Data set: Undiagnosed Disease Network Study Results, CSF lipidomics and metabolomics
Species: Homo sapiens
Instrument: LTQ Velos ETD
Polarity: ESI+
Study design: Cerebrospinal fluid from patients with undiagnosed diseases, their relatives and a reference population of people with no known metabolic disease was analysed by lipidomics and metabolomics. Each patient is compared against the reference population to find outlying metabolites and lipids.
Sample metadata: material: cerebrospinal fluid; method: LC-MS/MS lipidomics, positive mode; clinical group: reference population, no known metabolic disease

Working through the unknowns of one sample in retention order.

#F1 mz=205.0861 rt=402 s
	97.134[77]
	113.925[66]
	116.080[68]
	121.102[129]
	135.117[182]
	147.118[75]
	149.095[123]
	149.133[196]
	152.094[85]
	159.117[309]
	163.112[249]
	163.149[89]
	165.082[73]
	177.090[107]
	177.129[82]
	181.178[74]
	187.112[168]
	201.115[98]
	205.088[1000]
Ion formula probably C12H13O3+. A better scan would help confirm this.

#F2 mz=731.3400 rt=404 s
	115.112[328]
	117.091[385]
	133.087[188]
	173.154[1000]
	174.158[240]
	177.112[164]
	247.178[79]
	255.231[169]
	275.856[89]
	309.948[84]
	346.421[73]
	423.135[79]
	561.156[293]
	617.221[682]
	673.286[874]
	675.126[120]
Low-mass fragments fit 173.154 C10H21O2+, 133.087 C6H13O3+, 117.091 C6H13O2+, 115.112 C7H15O+. No confident formula. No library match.

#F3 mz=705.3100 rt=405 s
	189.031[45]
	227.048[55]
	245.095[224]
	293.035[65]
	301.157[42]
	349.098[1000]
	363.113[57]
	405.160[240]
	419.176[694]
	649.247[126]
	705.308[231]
Precursor loses C4H8 to 649.247. Formula candidates: C34H50NaO14+ (93% of fragment height). The first would be C34H50O14 as [M+Na]+. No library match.
